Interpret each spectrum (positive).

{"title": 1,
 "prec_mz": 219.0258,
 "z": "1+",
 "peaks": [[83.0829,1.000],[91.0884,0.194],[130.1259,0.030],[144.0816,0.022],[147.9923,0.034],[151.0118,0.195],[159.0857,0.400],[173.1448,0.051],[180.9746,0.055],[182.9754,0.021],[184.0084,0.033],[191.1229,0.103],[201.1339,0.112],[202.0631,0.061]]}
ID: Likely inorganic or metal-containing ion. A better scan would help confirm this. tR 2.0 min.

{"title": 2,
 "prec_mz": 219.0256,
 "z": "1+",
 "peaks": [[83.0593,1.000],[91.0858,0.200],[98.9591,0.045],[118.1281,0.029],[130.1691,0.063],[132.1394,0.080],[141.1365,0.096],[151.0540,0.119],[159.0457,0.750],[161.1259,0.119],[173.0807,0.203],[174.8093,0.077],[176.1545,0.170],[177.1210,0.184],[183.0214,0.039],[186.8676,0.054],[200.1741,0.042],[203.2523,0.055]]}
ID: Likely inorganic or metal-containing ion. A better scan would help confirm this. tR 2.0 min.

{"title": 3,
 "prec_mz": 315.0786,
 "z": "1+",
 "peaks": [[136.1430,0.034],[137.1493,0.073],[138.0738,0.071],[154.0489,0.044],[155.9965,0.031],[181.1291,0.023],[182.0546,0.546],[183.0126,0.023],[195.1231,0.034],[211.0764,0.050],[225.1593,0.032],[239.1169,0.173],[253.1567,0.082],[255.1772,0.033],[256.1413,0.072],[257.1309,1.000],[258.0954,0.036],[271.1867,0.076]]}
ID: Ion formula probably C10H16N2NaO8+. A better scan would help confirm this. Much of the strong signal is not assigned to this ion. tR 2.0 min.

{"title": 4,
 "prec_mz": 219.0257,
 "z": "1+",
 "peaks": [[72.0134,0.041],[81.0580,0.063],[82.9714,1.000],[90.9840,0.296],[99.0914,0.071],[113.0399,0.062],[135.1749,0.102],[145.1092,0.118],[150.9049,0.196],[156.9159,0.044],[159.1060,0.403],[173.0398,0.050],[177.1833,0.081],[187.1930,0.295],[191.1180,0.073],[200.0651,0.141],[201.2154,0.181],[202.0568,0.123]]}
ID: Likely inorganic or metal-containing ion. A better scan would help confirm this. tR 2.0 min.

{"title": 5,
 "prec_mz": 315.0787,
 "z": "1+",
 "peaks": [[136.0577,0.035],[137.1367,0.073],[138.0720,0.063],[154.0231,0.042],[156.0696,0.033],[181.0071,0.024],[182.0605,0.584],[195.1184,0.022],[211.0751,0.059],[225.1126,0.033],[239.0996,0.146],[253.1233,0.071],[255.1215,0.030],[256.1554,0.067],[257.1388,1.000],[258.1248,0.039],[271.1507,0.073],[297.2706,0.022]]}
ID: Ion formula probably C10H16N2NaO8+. A better scan would help confirm this. Much of the strong signal is not assigned to this ion. tR 2.1 min.

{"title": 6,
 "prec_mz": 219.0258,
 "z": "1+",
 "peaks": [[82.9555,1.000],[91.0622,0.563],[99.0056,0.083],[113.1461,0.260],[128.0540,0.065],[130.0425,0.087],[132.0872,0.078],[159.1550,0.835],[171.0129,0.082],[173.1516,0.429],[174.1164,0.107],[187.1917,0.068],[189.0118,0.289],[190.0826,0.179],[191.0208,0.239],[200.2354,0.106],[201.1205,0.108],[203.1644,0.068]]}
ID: Likely inorganic or metal-containing ion. A better scan would help confirm this. tR 2.1 min.

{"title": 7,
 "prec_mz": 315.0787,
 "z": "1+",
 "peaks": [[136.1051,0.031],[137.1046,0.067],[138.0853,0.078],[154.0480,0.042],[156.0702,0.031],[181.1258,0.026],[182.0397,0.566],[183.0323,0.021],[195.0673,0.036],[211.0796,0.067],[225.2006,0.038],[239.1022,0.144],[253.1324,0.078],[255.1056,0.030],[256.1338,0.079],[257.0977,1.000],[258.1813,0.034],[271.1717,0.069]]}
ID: Ion formula probably C10H16N2NaO8+. A better scan would help confirm this. Much of the strong signal is not assigned to this ion. tR 2.1 min.

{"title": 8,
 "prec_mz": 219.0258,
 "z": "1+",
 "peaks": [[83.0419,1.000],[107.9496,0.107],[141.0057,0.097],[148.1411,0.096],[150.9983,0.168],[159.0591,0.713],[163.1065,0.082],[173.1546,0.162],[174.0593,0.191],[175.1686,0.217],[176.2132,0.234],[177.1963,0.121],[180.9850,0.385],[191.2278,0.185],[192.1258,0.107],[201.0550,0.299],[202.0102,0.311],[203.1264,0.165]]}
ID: Likely inorganic or metal-containing ion. A better scan would help confirm this. tR 2.1 min.

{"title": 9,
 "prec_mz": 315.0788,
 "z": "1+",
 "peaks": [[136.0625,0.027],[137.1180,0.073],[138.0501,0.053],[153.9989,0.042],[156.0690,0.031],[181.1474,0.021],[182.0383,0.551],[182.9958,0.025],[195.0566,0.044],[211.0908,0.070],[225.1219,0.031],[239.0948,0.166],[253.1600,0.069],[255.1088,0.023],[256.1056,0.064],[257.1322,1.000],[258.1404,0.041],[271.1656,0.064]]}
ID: Ion formula probably C10H16N2NaO8+. A better scan would help confirm this. Much of the strong signal is not assigned to this ion. tR 2.1 min.

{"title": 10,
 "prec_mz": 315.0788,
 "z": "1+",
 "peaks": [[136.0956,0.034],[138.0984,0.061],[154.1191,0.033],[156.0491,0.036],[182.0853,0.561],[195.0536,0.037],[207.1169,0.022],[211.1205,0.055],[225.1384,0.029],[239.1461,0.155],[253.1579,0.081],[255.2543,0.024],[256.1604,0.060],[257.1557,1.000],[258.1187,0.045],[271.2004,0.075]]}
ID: Ion formula probably C10H16N2NaO8+. A better scan would help confirm this. Much of the strong signal is not assigned to this ion. tR 2.1 min.

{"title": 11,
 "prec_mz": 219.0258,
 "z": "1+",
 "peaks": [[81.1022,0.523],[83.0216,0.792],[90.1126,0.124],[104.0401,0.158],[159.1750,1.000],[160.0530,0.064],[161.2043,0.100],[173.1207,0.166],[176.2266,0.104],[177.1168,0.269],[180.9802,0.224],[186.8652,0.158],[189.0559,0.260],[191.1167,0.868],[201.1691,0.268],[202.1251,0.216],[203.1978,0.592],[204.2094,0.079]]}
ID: Likely inorganic or metal-containing ion. A better scan would help confirm this. tR 2.1 min.

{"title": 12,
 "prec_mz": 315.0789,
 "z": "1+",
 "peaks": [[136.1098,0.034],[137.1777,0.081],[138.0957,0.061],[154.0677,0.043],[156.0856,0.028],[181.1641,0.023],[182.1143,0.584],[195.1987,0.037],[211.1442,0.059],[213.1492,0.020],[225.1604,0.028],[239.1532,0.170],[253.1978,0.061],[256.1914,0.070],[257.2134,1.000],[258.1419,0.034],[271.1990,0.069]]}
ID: Ion formula probably C10H16N2NaO8+. A better scan would help confirm this. Much of the strong signal is not assigned to this ion. tR 2.1 min.

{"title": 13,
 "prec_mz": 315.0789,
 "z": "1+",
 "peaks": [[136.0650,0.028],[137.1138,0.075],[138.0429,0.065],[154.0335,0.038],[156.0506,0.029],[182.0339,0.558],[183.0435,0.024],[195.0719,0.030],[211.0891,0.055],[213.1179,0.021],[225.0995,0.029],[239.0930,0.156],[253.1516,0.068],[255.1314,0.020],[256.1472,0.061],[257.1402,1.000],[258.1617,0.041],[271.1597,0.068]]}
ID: Ion formula probably C10H16N2NaO8+. A better scan would help confirm this. Much of the strong signal is not assigned to this ion. tR 2.1 min.

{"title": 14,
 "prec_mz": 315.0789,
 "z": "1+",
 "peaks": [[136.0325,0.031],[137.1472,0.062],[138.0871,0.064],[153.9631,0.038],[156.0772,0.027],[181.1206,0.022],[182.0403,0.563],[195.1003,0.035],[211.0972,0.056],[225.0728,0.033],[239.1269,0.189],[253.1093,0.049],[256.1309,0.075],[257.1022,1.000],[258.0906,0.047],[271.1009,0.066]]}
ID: Ion formula probably C10H16N2NaO8+. A better scan would help confirm this. Much of the strong signal is not assigned to this ion. tR 2.1 min.

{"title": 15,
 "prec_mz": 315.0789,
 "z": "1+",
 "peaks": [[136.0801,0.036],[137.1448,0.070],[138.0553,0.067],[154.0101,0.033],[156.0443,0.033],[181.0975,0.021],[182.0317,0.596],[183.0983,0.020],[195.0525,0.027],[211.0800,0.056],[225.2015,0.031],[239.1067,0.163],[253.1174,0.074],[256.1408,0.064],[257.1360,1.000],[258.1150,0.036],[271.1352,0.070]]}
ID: Ion formula probably C10H16N2NaO8+. A better scan would help confirm this. Much of the strong signal is not assigned to this ion. tR 2.2 min.

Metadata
Sample origin: Homo sapiens
Acquired on: LTQ Orbitrap Velos (Thermo Scientific)
Preparation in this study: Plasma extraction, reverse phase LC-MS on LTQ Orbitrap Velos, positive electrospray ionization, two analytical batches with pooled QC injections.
Material: maternal plasma
Title: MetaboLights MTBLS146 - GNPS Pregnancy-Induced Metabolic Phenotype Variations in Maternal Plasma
Keywords: Homo sapiens
Repository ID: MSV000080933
